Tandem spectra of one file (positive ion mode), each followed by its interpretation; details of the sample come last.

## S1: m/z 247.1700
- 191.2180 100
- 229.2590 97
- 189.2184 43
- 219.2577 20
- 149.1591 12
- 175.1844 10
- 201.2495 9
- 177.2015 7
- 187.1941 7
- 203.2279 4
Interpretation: Ion formula C16H23O2+; adduct and structure open. This scan alone may not settle the call. Much of the strong signal is not assigned to this ion. Eluted at 10.4 min.

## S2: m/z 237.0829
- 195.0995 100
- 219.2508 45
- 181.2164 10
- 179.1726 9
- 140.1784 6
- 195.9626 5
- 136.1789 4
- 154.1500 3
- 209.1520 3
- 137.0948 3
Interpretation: Reads as calcium adduct ion (CaC8H21O3S+). This scan alone may not settle the call. Estimated probability 0.91. Eluted at 11.7 min.

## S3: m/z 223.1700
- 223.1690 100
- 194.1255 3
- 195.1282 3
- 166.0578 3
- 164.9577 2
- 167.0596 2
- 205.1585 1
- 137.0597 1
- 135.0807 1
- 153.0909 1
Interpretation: Low-mass fragments fit 135.0807 C9H11O+. No formula scored well. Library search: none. Eluted at 11.4 min.

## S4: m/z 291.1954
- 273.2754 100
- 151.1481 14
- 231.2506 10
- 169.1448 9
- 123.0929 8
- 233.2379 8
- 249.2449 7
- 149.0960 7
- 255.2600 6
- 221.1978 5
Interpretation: Ion formula C18H27O3+; adduct and structure open. This scan alone may not settle the call. Much of the strong signal is not assigned to this ion. Eluted at 10.4 min.

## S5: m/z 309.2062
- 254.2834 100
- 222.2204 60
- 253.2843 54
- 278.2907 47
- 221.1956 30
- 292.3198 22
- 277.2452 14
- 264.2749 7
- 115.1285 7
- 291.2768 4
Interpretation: Ion formula C18H29O4+; adduct and structure open. This scan alone may not settle the call. Much of the strong signal is not assigned to this ion. Eluted at 11.9 min.

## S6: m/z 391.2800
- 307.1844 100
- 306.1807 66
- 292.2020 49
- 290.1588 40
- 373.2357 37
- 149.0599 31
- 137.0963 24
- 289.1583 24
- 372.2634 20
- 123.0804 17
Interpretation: Low-mass fragments fit 137.0963 C9H13O+. Candidate ion formulas, none certain: C19H39N2O6+ (63% of fragment height). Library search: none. Eluted at 10.3 min.

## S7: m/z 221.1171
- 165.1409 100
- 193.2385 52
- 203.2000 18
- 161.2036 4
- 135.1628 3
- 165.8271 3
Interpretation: Ion formula C13H17O3+; adduct and structure open. This scan alone may not settle the call. Much of the strong signal is not assigned to this ion. Eluted at 10.7 min.

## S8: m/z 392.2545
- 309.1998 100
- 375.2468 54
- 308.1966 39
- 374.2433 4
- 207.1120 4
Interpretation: Tentative composition C21H34N3O4+. This scan alone may not settle the call. Much of the strong signal is not assigned to this ion. Eluted at 11.0 min.

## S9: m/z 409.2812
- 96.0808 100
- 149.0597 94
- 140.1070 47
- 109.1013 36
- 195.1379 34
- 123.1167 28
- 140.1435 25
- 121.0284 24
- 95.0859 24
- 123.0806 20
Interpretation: Low-mass fragments fit 140.1435 C9H18N+, 123.1167 C9H15+, 109.1013 C8H13+, 96.0808 C6H10N+, 95.0859 C7H11+. No formula scored well. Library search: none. Eluted at 11.5 min.

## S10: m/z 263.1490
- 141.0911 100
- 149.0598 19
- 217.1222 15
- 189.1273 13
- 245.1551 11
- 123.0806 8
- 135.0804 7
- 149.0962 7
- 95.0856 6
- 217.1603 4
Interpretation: Low-mass fragments fit 95.0856 C7H11+. Candidate ion formulas, none certain: C12H23O6+ (64% of fragment height); C13H19N4O2+ (77% of fragment height). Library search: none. Eluted at 10.0 min.

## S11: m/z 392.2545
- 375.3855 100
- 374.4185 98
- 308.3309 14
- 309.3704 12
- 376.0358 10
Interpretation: Tentative composition C21H34N3O4+. This scan alone may not settle the call. Much of the strong signal is not assigned to this ion. Eluted at 11.0 min.

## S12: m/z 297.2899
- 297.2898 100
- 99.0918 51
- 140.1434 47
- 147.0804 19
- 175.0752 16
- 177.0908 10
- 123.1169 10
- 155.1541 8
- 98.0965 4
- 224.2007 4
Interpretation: Fragments: 140.1434 C9H18N+, 123.1169 C9H15+, 99.0918 C5H11N2+. Likely formula C18H36N2O ([M+H]+, ion C18H37N2O+). Estimated probability 0.85. Eluted at 10.2 min.
Chance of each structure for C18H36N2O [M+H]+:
N-(2,2,6,6-tetramethylpiperidin-4-yl)nonanamide, CCCCCCCCC(=O)NC1CC(C)(C)NC(C)(C)C1 0.16
CC1(C)CC(OC2CC(C)(C)NC(C)(C)C2)CC(C)(C)N1 0.14
CC1(C)CCCC(C)(C)N1N1C(C)(C)CC(O)CC1(C)C 0.10
something else 0.60

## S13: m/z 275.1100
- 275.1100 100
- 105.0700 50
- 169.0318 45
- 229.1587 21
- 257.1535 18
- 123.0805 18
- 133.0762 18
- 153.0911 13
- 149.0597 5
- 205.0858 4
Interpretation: Low-mass fragments fit 133.0762 C8H9N2+, 105.0700 C8H9+. No formula scored well. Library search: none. Eluted at 11.7 min.

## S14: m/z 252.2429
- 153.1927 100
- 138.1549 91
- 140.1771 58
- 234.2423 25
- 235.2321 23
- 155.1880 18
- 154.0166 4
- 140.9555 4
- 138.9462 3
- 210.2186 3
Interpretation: Ion formula C15H30N3+; adduct and structure open. This scan alone may not settle the call. Much of the strong signal is not assigned to this ion. Eluted at 11.4 min.

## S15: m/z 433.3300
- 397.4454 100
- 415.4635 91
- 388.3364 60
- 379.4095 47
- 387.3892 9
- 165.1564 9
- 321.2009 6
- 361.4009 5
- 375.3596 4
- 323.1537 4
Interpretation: Ion formula C27H45O4+; adduct and structure open. This scan alone may not settle the call. Much of the strong signal is not assigned to this ion. Eluted at 10.2 min.

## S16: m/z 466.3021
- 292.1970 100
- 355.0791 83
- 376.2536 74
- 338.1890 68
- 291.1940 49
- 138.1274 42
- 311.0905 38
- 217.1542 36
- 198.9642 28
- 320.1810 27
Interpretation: Low-mass fragments fit 138.1274 C9H16N+. No formula scored well. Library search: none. Eluted at 11.5 min.

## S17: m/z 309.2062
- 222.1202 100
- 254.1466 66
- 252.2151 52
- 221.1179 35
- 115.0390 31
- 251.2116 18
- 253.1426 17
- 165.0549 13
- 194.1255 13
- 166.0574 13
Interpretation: Ion formula C18H29O4+; adduct and structure open. This scan alone may not settle the call. Much of the strong signal is not assigned to this ion. Eluted at 11.9 min.

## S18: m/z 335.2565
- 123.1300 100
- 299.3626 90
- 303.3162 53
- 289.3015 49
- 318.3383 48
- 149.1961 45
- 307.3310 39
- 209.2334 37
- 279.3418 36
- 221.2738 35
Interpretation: Ion formula C21H35O3+; adduct and structure open. This scan alone may not settle the call. Much of the strong signal is not assigned to this ion. Eluted at 10.3 min.

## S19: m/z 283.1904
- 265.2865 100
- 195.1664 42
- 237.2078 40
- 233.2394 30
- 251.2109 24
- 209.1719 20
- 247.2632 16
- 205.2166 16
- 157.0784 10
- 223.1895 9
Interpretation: Tentative composition C16H27O4+. This scan alone may not settle the call. Much of the strong signal is not assigned to this ion. Eluted at 11.1 min.

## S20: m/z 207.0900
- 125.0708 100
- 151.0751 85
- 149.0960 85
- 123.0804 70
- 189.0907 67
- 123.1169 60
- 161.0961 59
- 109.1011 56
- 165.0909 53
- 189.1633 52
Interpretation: No formula scored well. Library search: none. Eluted at 10.3 min.

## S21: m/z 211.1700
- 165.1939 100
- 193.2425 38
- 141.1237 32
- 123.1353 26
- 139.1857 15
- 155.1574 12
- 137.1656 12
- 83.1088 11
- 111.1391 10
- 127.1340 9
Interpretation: Ion formula C13H23O2+; adduct and structure open. This scan alone may not settle the call. Much of the strong signal is not assigned to this ion. Eluted at 11.0 min.

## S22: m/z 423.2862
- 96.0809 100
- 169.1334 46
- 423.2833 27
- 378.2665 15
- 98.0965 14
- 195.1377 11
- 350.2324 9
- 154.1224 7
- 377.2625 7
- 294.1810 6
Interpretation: Losses from the precursor: CH3NO to 378.2665. Low-mass fragments fit 98.0965 C6H12N+, 96.0809 C6H10N+. Candidate ion formulas, none certain: C23H39N2O5+ (82% of fragment height). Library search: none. Eluted at 10.1 min.

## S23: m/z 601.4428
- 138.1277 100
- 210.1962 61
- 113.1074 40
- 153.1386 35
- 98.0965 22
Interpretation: Low-mass fragments fit 153.1386 C9H17N2+, 138.1277 C9H16N+, 113.1074 C6H13N2+, 98.0965 C6H12N+. No formula scored well. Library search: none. Eluted at 10.6 min.

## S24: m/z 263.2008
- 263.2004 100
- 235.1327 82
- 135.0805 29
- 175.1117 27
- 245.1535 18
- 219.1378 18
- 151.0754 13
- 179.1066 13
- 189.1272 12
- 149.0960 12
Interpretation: Fragment formulas: 219.1378 C14H19O2+, 175.1117 C12H15O+, 135.0805 C9H11O+. Tentative composition C17H27O2+. Estimated probability 0.89. Eluted at 11.6 min.

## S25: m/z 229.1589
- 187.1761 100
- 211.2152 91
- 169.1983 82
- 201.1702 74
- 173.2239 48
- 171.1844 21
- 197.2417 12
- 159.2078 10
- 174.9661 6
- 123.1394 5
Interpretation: Ion formula C16H21O+; adduct and structure open. This scan alone may not settle the call. Much of the strong signal is not assigned to this ion. Eluted at 10.4 min.

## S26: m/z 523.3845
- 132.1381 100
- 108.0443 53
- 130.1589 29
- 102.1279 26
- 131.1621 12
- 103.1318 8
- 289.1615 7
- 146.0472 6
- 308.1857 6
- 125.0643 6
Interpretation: Low-mass fragments fit 132.1381 C7H18NO+, 130.1589 C8H20N+, 102.1279 C6H16N+. No formula scored well. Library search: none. Eluted at 10.9 min.

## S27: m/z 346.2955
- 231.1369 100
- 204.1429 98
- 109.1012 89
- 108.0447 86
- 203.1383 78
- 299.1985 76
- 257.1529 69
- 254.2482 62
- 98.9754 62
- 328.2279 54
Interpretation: Tentative composition C19H40NO4+. The call may need more than this one scan. Eluted at 10.1 min.

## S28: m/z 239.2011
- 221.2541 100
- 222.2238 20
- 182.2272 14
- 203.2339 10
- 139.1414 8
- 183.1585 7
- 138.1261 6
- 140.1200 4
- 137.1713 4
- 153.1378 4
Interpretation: Tentative composition C15H27O2+. This scan alone may not settle the call. Much of the strong signal is not assigned to this ion. Eluted at 10.2 min.

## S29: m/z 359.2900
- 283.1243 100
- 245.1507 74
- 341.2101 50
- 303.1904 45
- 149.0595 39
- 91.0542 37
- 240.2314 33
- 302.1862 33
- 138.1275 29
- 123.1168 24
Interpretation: Low-mass fragments fit 138.1275 C9H16N+, 123.1168 C9H15+, 91.0542 C7H7+. Commonly read as 91.0542 (benzyl or tropylium), though other structures fit. No formula scored well. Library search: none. Eluted at 10.1 min.

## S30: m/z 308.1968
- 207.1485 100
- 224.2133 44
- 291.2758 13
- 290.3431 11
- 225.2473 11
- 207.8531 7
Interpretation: Peaks explained: 224.2133 C13H26N3+, 207.1485 C12H19N2O+. Likely formula C16H25N3O3 ([M+H]+, ion C16H26N3O3+). Estimated probability 0.83. Eluted at 10.9 min.

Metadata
Organism or sample type: Homo sapiens
Instrument: LTQ Orbitrap Velos
Time: 0 h
Treatment: mock infection
Method: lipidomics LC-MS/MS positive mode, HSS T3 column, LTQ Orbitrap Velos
Material: primary human airway epithelial cells
Study: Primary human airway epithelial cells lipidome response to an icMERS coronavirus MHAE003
